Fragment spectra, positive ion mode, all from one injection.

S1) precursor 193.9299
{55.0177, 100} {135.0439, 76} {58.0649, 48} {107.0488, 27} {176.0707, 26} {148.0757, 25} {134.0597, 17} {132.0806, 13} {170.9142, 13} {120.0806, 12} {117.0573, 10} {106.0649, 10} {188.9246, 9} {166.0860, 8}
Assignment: Unknown. RT = 1.2 min

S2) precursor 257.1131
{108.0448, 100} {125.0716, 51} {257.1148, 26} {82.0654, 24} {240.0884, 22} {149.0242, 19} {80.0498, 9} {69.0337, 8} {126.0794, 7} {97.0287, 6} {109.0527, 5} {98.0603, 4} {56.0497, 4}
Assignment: Tentatively 1-(beta-Ribofuranosyl)-1,4-dihydronicotinamide, NC(=O)C1=CN(C2OC(CO)C(O)C2O)C=CC1 (C11H16N2O5, [M+H]+). RT = 1.2 min.
Ranked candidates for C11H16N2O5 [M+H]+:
1-(beta-Ribofuranosyl)-1,4-dihydronicotinamide, NC(=O)C1=CN(C2OC(CO)C(O)C2O)C=CC1, p=52%
other, p=48%
Assigned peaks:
56.0497 = C3H6N+
69.0337 = C4H5O+ (loss of C7H12N2O4)
80.0498 = C5H6N+ (loss of C6H11NO5)
82.0654 = C5H8N+ (loss of C6H9NO5)
97.0287 = C5H5O2+ (loss of C6H12N2O3)
98.0603 = C5H8NO+ (loss of C6H9NO4)
108.0448 = C6H6NO+ (loss of C5H11NO4)
125.0716 = C6H9N2O+ (loss of C5H8O4)
257.1148 = precursor

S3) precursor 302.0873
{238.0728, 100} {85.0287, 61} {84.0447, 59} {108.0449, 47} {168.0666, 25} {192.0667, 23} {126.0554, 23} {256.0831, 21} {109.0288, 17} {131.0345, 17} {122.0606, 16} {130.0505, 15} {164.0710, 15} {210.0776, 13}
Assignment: Likely formula C12H15NO8 ([M+H]+, ion C12H16NO8+). Class: Carboxylic acids and derivatives. RT = 1.2 min.
Assigned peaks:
84.0447 = C4H6NO+
85.0287 = C4H5O2+
108.0449 = C6H6NO+ (loss of C6H10O7)
109.0288 = C6H5O2+ (loss of C6H11NO6)
122.0606 = C7H8NO+ (loss of C5H8O7)
126.0554 = C6H8NO2+ (loss of C6H8O6)
130.0505 = C5H8NO3+ (loss of C7H8O5)
131.0345 = C5H7O4+ (loss of C7H9NO4)
164.0710 = C9H10NO2+ (loss of C3H6O6)

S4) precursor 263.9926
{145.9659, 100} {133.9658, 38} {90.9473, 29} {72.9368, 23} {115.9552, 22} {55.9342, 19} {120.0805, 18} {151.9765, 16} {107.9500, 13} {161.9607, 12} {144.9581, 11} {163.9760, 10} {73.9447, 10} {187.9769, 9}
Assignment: Likely inorganic or metal-containing ion. RT = 1.2 min

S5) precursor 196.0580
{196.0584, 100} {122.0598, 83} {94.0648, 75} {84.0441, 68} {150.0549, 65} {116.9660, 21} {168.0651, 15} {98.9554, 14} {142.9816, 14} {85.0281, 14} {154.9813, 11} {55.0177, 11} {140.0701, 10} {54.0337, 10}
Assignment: Ion formula probably C7H11NNaO4+. Another ion of the same compound would help confirm this. RT = 1.2 min.
Assigned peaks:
54.0337 = C3H4N+ (loss of C4H7NaO4)
55.0177 = C3H3O+ (loss of C4H8NNaO3)
84.0441 = C4H6NO+ (loss of C3H5NaO3)
85.0281 = C4H5O2+ (loss of C3H6NNaO2)
94.0648 = C6H8N+ (loss of CH3NaO4)
122.0598 = C7H8NO+ (loss of H3NaO3)
196.0584 = precursor

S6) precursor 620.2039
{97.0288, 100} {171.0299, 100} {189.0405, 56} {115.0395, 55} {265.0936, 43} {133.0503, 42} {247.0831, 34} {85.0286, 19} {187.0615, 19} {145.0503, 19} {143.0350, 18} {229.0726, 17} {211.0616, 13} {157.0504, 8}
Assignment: Ion formula probably C22H38NO19+. Class: Organooxygen compounds. Another ion of the same compound would help confirm this. RT = 1.3 min.
Assigned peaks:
85.0286 = C4H5O2+
97.0288 = C5H5O2+
115.0395 = C5H7O3+
187.0615 = C11H9NO2+•
211.0616 = C13H9NO2+•
229.0726 = C13H11NO3+•
247.0831 = C13H13NO4+•
265.0936 = C13H15NO5+•

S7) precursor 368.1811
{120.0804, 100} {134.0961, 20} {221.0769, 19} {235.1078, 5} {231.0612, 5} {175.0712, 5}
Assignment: Low-mass fragments fit 134.0961 C9H12N+, 120.0804 C8H10N+. Ranked ion formulas (unconfirmed): C17H26N3O6+, score 0.33. RT = 1.3 min

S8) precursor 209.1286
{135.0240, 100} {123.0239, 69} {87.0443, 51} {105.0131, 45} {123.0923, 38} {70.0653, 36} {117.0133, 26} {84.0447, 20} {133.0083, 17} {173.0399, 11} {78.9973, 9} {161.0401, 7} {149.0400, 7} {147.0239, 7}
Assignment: Ion formula C11H17N2O2+; adduct and structure open. A better scan would help confirm this. Some main peaks are unassigned, so the spectrum may be mixed. RT = 1.3 min

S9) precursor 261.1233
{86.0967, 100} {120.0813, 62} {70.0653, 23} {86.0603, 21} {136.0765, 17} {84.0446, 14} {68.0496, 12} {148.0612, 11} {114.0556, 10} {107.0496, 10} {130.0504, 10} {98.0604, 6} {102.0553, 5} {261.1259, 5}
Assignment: Likely cyclo(tyrosyl-prolyl), O=C1NC(Cc2ccc(O)cc2)C(=O)N2CCCC12 or a close isomer (C14H16N2O3, [M+H]+). Class: Carboxylic acids and derivatives. RT = 1.3 min.
Ranked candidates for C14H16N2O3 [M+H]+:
cyclo(Phe-4-Hyp), O=C1C(Cc2ccccc2)N=C(O)C2CC(O)CN12, p=28%
cyclo(tyrosyl-prolyl), O=C1NC(Cc2ccc(O)cc2)C(=O)N2CCCC12, p=25%
cyclo(-L-Phe-D-6-Hyp), O=C1C(Cc2ccccc2)N=C(O)C2(O)CCCN12, p=12%
other, p=35%
Assigned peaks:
68.0496 = C4H6N+ (loss of C10H11NO3)
70.0653 = C4H8N+ (loss of C10H9NO3)
84.0446 = C4H6NO+ (loss of C10H11NO2)
86.0603 = C4H8NO+ (loss of C10H9NO2)
86.0967 = C5H12N+ (loss of C9H5NO3)
98.0604 = C5H8NO+ (loss of C9H9NO2)
102.0553 = C4H8NO2+ (loss of C10H9NO)
107.0496 = C7H7O+ (loss of C7H10N2O2)
114.0556 = C5H8NO2+ (loss of C9H9NO)
120.0813 = C8H10N+ (loss of C6H7NO3)
130.0504 = C5H8NO3+ (loss of C9H9N)
261.1259 = precursor

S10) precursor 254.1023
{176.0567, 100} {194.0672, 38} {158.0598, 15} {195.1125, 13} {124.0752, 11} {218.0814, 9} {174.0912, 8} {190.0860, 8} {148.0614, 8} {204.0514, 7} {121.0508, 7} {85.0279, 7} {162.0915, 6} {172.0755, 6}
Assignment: Ion formula C12H16NO5+; adduct and structure open. A better scan would help confirm this. RT = 1.3 min

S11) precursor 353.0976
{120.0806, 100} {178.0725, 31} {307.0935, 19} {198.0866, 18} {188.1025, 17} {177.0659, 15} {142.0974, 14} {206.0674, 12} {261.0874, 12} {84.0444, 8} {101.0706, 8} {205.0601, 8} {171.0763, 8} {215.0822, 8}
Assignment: Ion formula probably C15H17N2O8+. A better scan would help confirm this. RT = 1.3 min.
Assigned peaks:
84.0444 = C4H6NO+
101.0706 = C4H9N2O+
120.0806 = C8H10N+
171.0763 = C7H11N2O3+ (loss of C8H6O5)
177.0659 = C9H9N2O2+ (loss of C6H8O6)
178.0725 = C9H10N2O2+•
205.0601 = C10H9N2O3+ (loss of C5H8O5)
206.0674 = C10H10N2O3+•
261.0874 = C13H13N2O4+ (loss of C2H4O4)

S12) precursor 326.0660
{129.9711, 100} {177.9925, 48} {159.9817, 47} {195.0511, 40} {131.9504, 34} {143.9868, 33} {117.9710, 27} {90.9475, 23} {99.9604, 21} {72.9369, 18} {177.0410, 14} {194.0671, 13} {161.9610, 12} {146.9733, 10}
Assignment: Likely inorganic or metal-containing ion. RT = 1.3 min

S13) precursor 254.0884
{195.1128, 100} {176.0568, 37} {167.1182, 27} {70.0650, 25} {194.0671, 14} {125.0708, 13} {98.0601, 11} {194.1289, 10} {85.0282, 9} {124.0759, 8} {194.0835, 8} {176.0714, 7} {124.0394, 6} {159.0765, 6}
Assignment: Neutral losses: C2H4O2 to 194.0671. Low-mass fragments fit 159.0765 C6H11N2O3+, 125.0708 C6H9N2O+, 124.0759 C7H10NO+, 124.0394 C6H6NO2+, 98.0601 C5H8NO+, 85.0282 C4H5O2+, 70.0650 C4H8N+. RT = 1.3 min

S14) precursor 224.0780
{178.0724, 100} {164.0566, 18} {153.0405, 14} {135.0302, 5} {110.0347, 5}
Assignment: Likely N2-Carboxyethyl-guanine, O=C(O)CCNc1nc2nc[nH]c2c(=O)[nH]1 or a close isomer (C8H9N5O3, [M+H]+). RT = 1.3 min.
Ranked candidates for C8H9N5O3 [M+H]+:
2-[(6-oxo-1,7-dihydropurin-2-yl)amino]propanoic acid, CC(Nc1nc2nc[nH]c2c(=O)[nH]1)C(=O)O, p=15%
N2-Carboxyethyl-guanine, O=C(O)CCNc1nc2nc[nH]c2c(=O)[nH]1, p=12%
other, p=73%
Assigned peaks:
110.0347 = C4H4N3O+ (loss of C4H6N2O2)
135.0302 = C5H3N4O+ (loss of C3H7NO2)
153.0405 = C5H5N4O2+ (loss of C3H5NO)
164.0566 = C6H6N5O+ (loss of C2H4O2)
178.0724 = C7H8N5O+ (loss of CH2O2)

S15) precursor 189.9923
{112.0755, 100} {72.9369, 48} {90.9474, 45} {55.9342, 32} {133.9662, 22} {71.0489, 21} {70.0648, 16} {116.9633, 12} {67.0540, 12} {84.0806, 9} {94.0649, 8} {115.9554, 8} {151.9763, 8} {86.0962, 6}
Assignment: Likely inorganic or metal-containing ion. A better scan would help confirm this. RT = 1.3 min

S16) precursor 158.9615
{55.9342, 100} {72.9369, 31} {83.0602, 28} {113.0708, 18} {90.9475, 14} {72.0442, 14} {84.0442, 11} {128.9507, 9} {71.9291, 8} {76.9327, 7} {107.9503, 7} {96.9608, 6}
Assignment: Likely inorganic or metal-containing ion. RT = 1.4 min

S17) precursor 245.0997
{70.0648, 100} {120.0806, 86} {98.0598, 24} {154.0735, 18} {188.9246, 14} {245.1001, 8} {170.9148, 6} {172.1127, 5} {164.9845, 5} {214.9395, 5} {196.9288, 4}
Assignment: Low-mass fragments fit 120.0806 C8H10N+, 98.0598 C5H8NO+, 70.0648 C4H8N+. RT = 1.4 min

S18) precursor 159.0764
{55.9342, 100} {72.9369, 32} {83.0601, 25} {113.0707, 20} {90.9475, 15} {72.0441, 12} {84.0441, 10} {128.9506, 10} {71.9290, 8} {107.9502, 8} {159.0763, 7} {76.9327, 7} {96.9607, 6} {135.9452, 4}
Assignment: Ion formula probably C6H11N2O3+. Some main peaks are unassigned, so the spectrum may be mixed. RT = 1.4 min

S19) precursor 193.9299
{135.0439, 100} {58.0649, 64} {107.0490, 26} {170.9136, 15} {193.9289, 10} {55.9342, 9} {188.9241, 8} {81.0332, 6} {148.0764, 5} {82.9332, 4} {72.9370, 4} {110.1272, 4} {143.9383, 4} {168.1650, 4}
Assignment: No confident match or formula. RT = 1.5 min

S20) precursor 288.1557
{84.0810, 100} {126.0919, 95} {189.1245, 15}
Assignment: Likely formula C12H21N3O5 ([M+H]+, ion C12H22N3O5+). A better scan would help confirm this. RT = 1.6 min.
Assigned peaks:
84.0810 = C5H10N+
126.0919 = C7H12NO+ (loss of C5H10N2O4)

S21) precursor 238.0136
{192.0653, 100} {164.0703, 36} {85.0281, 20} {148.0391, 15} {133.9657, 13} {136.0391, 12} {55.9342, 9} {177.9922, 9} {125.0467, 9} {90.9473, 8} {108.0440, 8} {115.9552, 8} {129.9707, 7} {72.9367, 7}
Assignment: Low-mass fragments fit 85.0281 C4H5O2+. RT = 1.6 min

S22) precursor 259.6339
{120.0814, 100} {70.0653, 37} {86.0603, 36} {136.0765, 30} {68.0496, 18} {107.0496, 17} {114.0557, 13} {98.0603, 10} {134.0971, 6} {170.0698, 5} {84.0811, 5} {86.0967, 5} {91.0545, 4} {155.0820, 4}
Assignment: Unknown. RT = 1.6 min

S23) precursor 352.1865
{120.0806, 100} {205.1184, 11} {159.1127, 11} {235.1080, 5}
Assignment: Likely Phe-Ser-Val, CC(C)C(NC(=O)C(CO)NC(=O)C(N)Cc1ccccc1)C(=O)O or a close isomer (C17H25N3O5, [M+H]+). Class: Carboxylic acids and derivatives. RT = 1.7 min.
Ranked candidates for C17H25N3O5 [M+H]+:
Phe-Ser-Val, CC(C)C(NC(=O)C(CO)NC(=O)C(N)Cc1ccccc1)C(=O)O, p=72%
other, p=28%
Assigned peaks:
120.0806 = C8H10N+
159.1127 = C7H15N2O2+ (loss of C10H11NO3)
205.1184 = C8H17N2O4+ (loss of C9H9NO)
235.1080 = C12H15N2O3+ (loss of C5H11NO2)

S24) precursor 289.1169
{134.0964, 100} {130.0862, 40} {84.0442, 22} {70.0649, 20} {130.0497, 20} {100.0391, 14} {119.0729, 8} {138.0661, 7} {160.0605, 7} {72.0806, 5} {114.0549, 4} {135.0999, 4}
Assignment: Low-mass fragments fit 138.0661 C6H8N3O+, 134.0964 C9H12N+, 130.0862 C6H12NO2+, 130.0497 C5H8NO3+, 100.0391 C4H6NO2+, 84.0442 C4H6NO+, 72.0806 C4H10N+, 70.0649 C4H8N+. RT = 1.7 min

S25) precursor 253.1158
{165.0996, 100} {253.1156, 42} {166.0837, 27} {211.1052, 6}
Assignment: [M+Na]+ of C10H18N2O4, probably N,N'-Diacetyl-lysine, CC(=O)NCCCCC(NC(C)=O)C(=O)O. Class: Carboxylic acids and derivatives. RT = 1.7 min.
Ranked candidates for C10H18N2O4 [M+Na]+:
N,N'-Diacetyl-lysine, CC(=O)NCCCCC(NC(C)=O)C(=O)O, p=80%
other, p=20%
Assigned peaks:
165.0996 = C7H14N2NaO+ (loss of C3H4O3)
166.0837 = C7H13NNaO2+ (loss of C3H5NO2)
211.1052 = C8H16N2NaO3+ (loss of C2H2O)
253.1156 = precursor

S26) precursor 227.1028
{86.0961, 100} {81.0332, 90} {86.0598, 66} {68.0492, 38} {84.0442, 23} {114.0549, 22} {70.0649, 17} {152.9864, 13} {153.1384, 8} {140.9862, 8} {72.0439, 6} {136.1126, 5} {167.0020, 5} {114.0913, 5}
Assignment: Likely formula C10H14N2O4 ([M+H]+, ion C10H15N2O4+). Class: Carboxylic acids and derivatives. RT = 1.7 min.
Assigned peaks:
68.0492 = C4H6N+ (loss of C6H9NO4)
70.0649 = C4H8N+ (loss of C6H7NO4)
72.0439 = C3H6NO+ (loss of C7H9NO3)
81.0332 = C5H5O+ (loss of C5H10N2O3)
84.0442 = C4H6NO+ (loss of C6H9NO3)
86.0598 = C4H8NO+ (loss of C6H7NO3)
86.0961 = C5H12N+ (loss of C5H3NO4)
114.0549 = C5H8NO2+ (loss of C5H7NO2)
114.0913 = C6H12NO+ (loss of C4H3NO3)
136.1126 = C9H14N+ (loss of CHNO4)

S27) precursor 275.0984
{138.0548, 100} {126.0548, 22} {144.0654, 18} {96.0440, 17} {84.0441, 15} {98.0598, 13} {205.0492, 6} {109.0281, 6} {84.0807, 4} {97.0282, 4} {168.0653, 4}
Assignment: The ion at 138.0548 would be the monomer if this is a proton-bound dimer. Ranked ion formulas (unconfirmed): C9H15N4O6+, score 0.71. If right, neutral C9H14N4O6, [M+H]+. If C9H15N4O6+: assigned ions: 168.0653 C8H10NO3+, 144.0654 C6H10NO3+, 138.0548 C7H8NO2+, 126.0548 C6H8NO2+, 109.0281 C6H5O2+, 98.0598 C5H8NO+, 97.0282 C5H5O2+, 96.0440 C5H6NO+, 84.0807 C5H10N+, 84.0441 C4H6NO+. RT = 1.8 min

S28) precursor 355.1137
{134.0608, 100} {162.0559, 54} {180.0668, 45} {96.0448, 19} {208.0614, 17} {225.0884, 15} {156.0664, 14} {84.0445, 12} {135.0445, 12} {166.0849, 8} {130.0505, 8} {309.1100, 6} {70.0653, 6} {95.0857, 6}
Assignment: Ion formula probably C15H19N2O8+. Another ion of the same compound would help confirm this. RT = 1.8 min

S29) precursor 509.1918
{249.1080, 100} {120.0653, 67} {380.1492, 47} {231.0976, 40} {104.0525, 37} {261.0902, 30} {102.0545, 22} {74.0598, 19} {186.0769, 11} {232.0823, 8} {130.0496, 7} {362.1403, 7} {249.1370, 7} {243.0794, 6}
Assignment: Likely formula C19H32N4O10S ([M+H]+, ion C19H33N4O10S+). RT = 1.8 min.
Ranked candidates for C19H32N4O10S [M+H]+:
CSCCC(NC(=O)C(N)CCC(=O)O)C(=O)NC(CCC(=O)O)C(=O)NC(C(=O)O)C(C)O (in silico), p=7%
CSCCC(N)C(=O)NC(CCC(=O)O)C(=O)NC(CCC(=O)O)C(=O)NC(C(=O)O)C(C)O (in silico), p=4%
CSCCC(NC(=O)CCC(N)C(=O)O)C(=O)NC(CCC(=O)O)C(=O)NC(C(=O)O)C(C)O (in silico), p=3%
other, p=86%
Assigned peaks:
74.0598 = C3H8NO+
102.0545 = C4H8NO2+
104.0525 = C4H10NS+
120.0653 = C4H10NO3+
130.0496 = C5H8NO3+
231.0976 = C9H15N2O5+
249.1080 = C9H17N2O6+
249.1370 = C9H21N4O2S+

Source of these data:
Species: Amycolatopsis japonicum
Instrument: Orbitrap ID-X
Preparation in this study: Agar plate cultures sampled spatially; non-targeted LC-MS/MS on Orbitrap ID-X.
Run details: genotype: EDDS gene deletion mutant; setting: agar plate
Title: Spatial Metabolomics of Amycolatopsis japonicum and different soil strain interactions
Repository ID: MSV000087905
